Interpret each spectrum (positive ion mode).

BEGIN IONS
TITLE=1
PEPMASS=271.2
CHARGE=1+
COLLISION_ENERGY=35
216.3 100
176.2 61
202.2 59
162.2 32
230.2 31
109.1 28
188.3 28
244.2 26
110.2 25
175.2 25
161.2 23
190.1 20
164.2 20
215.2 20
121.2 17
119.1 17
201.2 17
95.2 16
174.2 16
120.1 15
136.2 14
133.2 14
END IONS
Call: Ion formula probably C20H31+. The call may need more than this one scan. Observed at 2469 s.

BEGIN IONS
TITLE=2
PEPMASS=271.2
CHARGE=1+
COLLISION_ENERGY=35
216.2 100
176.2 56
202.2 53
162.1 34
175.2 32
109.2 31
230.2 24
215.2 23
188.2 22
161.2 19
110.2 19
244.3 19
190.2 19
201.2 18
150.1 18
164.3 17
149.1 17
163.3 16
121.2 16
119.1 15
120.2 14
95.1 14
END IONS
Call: Ion formula probably C20H31+. The call may need more than this one scan. Observed at 2467 s.

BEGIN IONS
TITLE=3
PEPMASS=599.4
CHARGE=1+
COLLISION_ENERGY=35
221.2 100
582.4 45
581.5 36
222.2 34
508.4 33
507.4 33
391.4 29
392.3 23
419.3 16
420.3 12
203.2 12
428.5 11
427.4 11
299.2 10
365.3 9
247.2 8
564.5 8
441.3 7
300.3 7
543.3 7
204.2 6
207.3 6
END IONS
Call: Ion formula probably C40H55O4+. The call may need more than this one scan. Observed at 2488 s.

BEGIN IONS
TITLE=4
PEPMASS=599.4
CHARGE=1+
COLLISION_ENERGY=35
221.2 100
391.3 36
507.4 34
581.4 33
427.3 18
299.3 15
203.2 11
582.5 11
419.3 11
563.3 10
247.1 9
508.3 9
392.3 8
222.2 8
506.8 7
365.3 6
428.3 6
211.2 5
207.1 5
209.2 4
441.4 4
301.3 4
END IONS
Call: Ion formula probably C40H55O4+. The call may need more than this one scan. Observed at 2497 s.

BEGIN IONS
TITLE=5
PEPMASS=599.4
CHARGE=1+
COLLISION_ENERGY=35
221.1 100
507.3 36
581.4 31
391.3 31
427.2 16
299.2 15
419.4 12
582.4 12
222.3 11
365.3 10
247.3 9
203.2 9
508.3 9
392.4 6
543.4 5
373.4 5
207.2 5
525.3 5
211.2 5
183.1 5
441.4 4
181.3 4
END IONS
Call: Ion formula probably C40H55O4+. The call may need more than this one scan. Observed at 2495 s.

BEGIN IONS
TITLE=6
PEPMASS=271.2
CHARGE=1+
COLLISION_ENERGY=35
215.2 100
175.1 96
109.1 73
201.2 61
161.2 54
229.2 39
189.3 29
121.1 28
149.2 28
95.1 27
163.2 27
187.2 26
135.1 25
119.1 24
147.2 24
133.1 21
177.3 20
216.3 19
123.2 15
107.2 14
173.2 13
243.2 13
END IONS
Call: Ion formula probably C20H31+. The call may need more than this one scan. Observed at 2463 s.

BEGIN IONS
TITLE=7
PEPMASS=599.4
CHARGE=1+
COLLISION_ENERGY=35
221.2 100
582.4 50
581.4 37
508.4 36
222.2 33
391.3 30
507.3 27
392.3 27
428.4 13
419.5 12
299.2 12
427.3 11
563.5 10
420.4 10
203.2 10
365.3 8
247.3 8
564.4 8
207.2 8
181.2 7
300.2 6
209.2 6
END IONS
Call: Ion formula probably C40H55O4+. The call may need more than this one scan. Observed at 2490 s.

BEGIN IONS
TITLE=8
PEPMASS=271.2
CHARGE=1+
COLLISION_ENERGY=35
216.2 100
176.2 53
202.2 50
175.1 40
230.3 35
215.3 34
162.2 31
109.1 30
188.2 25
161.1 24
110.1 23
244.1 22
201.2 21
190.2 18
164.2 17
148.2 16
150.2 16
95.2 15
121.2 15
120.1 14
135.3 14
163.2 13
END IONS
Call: Ion formula probably C20H31+. The call may need more than this one scan. Observed at 2464 s.

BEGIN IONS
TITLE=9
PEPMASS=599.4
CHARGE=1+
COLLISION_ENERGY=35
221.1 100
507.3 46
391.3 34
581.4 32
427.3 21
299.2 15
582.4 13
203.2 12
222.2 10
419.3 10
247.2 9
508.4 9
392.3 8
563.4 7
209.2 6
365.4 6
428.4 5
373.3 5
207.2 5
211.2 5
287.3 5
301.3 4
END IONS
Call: Ion formula probably C40H55O4+. The call may need more than this one scan. Observed at 2490 s.

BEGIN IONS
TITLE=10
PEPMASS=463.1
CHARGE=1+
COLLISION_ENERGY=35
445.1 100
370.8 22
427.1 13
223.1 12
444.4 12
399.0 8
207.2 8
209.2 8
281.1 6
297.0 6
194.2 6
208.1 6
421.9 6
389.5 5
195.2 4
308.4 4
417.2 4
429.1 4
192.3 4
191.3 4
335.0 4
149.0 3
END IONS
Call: Ion formula probably C23H22F3N2O3S+. The call may need more than this one scan. Observed at 2489 s.

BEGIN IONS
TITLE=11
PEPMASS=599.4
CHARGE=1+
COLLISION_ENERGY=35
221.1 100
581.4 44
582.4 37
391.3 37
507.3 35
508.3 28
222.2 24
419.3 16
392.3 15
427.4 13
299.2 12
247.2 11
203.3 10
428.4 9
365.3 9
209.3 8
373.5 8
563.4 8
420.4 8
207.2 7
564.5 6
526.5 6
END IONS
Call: Ion formula probably C40H55O4+. The call may need more than this one scan. Observed at 2493 s.

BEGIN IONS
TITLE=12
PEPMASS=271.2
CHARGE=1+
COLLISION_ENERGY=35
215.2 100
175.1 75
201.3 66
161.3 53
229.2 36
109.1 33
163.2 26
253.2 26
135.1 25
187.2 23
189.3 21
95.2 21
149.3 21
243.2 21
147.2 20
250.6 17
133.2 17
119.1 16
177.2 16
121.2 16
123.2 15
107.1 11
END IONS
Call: Ion formula probably C20H31+. The call may need more than this one scan. Observed at 2476 s.

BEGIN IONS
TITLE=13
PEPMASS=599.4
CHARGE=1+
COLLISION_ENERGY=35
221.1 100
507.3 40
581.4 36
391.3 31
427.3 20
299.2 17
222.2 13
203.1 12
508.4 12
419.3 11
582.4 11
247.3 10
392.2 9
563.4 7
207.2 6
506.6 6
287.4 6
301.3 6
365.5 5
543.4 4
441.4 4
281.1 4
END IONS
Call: Ion formula probably C40H55O4+. The call may need more than this one scan. Observed at 2488 s.

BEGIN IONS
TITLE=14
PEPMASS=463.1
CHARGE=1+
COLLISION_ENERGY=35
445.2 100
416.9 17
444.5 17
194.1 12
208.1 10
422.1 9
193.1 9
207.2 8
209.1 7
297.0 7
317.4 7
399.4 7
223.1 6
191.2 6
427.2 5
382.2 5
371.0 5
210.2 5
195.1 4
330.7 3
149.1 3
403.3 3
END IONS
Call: Ion formula probably C23H22F3N2O3S+. The call may need more than this one scan. Observed at 2496 s.

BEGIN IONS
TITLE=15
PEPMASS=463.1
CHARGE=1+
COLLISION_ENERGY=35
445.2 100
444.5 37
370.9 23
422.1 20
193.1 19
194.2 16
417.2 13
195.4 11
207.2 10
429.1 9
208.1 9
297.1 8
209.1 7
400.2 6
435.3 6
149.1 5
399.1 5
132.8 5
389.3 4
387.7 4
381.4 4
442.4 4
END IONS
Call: Ion formula probably C23H22F3N2O3S+. The call may need more than this one scan. Observed at 2456 s.

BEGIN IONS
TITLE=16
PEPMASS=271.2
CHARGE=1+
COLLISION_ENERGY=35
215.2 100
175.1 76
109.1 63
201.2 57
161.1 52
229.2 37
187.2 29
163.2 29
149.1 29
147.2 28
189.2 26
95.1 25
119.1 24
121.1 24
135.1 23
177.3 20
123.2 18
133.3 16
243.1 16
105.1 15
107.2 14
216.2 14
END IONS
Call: Ion formula probably C20H31+. The call may need more than this one scan. Observed at 2461 s.

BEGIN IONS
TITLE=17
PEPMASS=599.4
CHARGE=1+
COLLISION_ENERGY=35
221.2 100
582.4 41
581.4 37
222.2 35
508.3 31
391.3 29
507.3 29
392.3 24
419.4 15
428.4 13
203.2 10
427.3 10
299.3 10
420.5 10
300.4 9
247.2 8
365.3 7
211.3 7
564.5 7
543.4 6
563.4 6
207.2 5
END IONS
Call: Ion formula probably C40H55O4+. The call may need more than this one scan. Observed at 2495 s.

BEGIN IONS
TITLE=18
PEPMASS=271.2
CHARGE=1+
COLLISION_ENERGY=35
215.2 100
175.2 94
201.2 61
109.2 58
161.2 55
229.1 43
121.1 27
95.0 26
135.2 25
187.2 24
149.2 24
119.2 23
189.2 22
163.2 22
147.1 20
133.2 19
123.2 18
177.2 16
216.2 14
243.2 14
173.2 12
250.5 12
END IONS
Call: Ion formula probably C20H31+. The call may need more than this one scan. Observed at 2458 s.

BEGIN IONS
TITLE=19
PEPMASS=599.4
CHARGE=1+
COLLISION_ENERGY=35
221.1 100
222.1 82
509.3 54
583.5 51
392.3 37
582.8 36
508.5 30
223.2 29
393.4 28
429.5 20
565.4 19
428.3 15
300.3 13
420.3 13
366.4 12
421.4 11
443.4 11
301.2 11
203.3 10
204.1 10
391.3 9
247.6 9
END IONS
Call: Ion formula probably C40H55O4+. The call may need more than this one scan. Observed at 2493 s.

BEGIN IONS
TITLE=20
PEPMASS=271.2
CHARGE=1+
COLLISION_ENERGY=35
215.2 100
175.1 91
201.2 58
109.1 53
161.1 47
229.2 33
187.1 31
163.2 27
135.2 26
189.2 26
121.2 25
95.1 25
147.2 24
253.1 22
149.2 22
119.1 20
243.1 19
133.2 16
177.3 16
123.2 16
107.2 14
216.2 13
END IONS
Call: Ion formula probably C20H31+. The call may need more than this one scan. Observed at 2473 s.

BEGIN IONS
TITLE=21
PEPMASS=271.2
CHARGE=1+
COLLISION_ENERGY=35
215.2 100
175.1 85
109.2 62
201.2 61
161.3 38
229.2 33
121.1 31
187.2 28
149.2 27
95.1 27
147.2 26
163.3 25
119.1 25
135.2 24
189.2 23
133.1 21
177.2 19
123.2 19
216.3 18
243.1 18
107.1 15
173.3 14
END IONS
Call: Ion formula probably C20H31+. The call may need more than this one scan. Observed at 2470 s.

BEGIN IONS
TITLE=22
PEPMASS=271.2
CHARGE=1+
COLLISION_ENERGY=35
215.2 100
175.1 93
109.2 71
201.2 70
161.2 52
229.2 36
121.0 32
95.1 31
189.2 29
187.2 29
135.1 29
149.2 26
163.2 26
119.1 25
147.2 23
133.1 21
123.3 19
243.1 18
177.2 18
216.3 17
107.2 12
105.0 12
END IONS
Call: Ion formula probably C20H31+. The call may need more than this one scan. Observed at 2468 s.

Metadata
Listed for the study as a whole: Physcomitrium patens, blank sample
Mass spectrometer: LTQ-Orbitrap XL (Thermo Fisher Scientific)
This injection: treatment: 15N treatment; tissue: gametophore; strain: Gransden; organism: Physcomitrium patens
Dataset: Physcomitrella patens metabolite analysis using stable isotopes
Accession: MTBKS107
